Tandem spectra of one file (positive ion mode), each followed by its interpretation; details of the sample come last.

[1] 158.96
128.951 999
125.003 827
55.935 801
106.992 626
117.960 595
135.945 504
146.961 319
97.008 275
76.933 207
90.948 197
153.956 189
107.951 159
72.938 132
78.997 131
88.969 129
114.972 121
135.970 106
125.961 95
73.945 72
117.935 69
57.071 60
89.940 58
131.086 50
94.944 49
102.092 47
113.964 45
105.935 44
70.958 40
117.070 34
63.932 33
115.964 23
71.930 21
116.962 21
Reads as inorganic or metal-containing ion. RT 276 s.

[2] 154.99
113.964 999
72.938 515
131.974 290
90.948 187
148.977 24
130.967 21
Reads as inorganic or metal-containing ion. RT 276 s.

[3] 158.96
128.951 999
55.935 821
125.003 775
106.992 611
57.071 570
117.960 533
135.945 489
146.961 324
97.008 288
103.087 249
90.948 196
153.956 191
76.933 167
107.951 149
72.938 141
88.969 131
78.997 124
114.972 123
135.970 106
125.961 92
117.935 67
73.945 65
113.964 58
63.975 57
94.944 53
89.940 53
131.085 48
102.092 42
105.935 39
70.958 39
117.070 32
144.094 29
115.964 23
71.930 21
Reads as inorganic or metal-containing ion. RT 273 s.

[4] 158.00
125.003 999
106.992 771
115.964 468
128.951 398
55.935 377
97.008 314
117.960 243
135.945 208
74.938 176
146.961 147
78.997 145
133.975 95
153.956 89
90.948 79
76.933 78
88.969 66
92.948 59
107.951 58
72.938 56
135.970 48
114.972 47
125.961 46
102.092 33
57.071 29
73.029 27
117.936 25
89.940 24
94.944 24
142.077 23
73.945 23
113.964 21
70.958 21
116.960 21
Reads as inorganic or metal-containing ion. RT 275 s.

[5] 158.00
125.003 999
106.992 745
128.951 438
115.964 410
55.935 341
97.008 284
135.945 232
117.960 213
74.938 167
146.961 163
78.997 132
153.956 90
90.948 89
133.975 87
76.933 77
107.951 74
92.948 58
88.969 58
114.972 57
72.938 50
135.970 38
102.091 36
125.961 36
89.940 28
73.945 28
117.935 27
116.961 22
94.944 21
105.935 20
Reads as inorganic or metal-containing ion. RT 267 s.

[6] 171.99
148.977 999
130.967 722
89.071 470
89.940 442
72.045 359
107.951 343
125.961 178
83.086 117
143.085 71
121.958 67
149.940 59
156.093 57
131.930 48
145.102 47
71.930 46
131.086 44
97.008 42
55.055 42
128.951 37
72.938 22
Reads as inorganic or metal-containing ion. RT 270 s.

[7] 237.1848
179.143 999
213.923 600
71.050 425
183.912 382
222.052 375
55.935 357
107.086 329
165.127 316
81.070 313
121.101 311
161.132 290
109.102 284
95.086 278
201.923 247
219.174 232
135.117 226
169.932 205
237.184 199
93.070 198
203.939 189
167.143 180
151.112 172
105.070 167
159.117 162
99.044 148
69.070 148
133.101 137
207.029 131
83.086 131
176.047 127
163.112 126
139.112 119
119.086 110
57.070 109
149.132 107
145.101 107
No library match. Formula: undetermined. Small ions: 167.143 C11H19O+, 161.132 C12H17+, 151.112 C10H15O+, 139.112 C9H15O+, 135.117 C10H15+, 133.101 C10H13+, 119.086 C9H11+, 109.102 C8H13+, 107.086 C8H11+, 105.070 C8H9+, 99.044 C5H7O2+, 95.086 C7H11+, 93.070 C7H9+, 83.086 C6H11+, 81.070 C6H9+, 71.050 C4H7O+, 69.070 C5H9+, 57.070 C4H9+. RT 277 s.

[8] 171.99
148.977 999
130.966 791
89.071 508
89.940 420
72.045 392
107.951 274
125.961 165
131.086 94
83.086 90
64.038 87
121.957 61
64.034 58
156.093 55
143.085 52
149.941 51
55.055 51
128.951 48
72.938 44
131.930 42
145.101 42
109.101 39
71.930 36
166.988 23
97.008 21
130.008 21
Reads as inorganic or metal-containing ion. RT 267 s.

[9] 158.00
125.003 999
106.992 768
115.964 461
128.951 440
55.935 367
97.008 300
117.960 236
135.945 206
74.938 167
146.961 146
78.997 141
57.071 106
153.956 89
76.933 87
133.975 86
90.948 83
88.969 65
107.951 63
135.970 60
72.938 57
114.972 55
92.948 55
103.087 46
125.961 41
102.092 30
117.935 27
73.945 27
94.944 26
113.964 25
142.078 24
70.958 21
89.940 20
Reads as inorganic or metal-containing ion. RT 271 s.

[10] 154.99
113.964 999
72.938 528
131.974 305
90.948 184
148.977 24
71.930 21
Reads as inorganic or metal-containing ion. RT 272 s.

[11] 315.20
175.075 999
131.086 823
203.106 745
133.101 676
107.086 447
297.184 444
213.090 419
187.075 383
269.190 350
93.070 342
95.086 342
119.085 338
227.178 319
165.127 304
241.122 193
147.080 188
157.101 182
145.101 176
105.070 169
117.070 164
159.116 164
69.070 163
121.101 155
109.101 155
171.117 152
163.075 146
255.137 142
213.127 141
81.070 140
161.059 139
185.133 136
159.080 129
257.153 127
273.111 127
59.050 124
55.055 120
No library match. Formula: undetermined. Small ions: 165.127 C11H17O+, 109.101 C8H13+, 107.086 C8H11+, 105.070 C8H9+, 95.086 C7H11+, 93.070 C7H9+, 81.070 C6H9+, 69.070 C5H9+, 59.050 C3H7O+, 55.055 C4H7+. RT 269 s.

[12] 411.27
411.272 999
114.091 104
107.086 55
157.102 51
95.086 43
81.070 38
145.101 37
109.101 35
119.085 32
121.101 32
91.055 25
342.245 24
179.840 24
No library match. Formula: undetermined. Small ions: 157.102 C12H13+, 145.101 C11H13+, 119.085 C9H11+, 114.091 C6H12NO+, 109.101 C8H13+, 107.086 C8H11+, 95.086 C7H11+, 91.055 C7H7+, 81.070 C6H9+. RT 266 s.

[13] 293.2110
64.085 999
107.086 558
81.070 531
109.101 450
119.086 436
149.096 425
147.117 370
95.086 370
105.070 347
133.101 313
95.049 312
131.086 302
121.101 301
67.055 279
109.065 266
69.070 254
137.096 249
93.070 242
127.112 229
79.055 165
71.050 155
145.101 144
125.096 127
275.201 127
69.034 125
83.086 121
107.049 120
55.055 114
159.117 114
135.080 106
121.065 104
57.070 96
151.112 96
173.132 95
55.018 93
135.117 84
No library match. Formula: undetermined. Small ions: 173.132 C13H17+, 159.117 C12H15+, 151.112 C10H15O+, 149.096 C10H13O+, 147.117 C11H15+, 145.101 C11H13+, 137.096 C9H13O+, 135.117 C10H15+, 133.101 C10H13+, 131.086 C10H11+, 127.112 C8H15O+, 125.096 C8H13O+, 119.086 C9H11+, 109.101 C8H13+, 109.065 C7H9O+, 107.086 C8H11+, 107.049 C7H7O+, 105.070 C8H9+, 95.086 C7H11+, 95.049 C6H7O+, 93.070 C7H9+, 83.086 C6H11+, 81.070 C6H9+, 79.055 C6H7+, 71.050 C4H7O+, 69.070 C5H9+, 69.034 C4H5O+, 67.055 C5H7+, 57.070 C4H9+, 55.055 C4H7+, 55.018 C3H3O+. RT 267 s.

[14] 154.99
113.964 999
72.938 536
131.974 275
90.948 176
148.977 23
Reads as inorganic or metal-containing ion. RT 269 s.

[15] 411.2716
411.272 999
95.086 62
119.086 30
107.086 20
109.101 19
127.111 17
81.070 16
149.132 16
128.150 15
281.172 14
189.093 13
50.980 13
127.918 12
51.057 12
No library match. Formula: undetermined. Small ions: 149.132 C11H17+, 119.086 C9H11+, 109.101 C8H13+, 107.086 C8H11+, 95.086 C7H11+, 81.070 C6H9+. RT 270 s.

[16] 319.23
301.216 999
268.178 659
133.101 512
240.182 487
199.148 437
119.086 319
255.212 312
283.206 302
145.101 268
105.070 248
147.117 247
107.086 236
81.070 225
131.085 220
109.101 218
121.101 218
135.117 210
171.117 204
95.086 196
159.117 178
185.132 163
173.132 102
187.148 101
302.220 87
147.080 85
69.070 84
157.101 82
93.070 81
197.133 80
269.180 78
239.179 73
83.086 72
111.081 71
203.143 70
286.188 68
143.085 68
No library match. Formula: undetermined. Small ions: 119.086 C9H11+, 111.081 C7H11O+, 109.101 C8H13+, 107.086 C8H11+, 105.070 C8H9+, 95.086 C7H11+, 93.070 C7H9+, 83.086 C6H11+, 81.070 C6H9+, 69.070 C5H9+. RT 277 s.

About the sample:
Source: Euphorbiaceae
MS platform: Q-Exactive Plus
Preparation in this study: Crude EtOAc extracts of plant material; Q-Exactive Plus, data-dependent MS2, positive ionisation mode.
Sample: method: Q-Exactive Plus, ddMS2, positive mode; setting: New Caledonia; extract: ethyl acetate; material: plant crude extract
Dataset: New Caledonian Euphorbiaceae part1
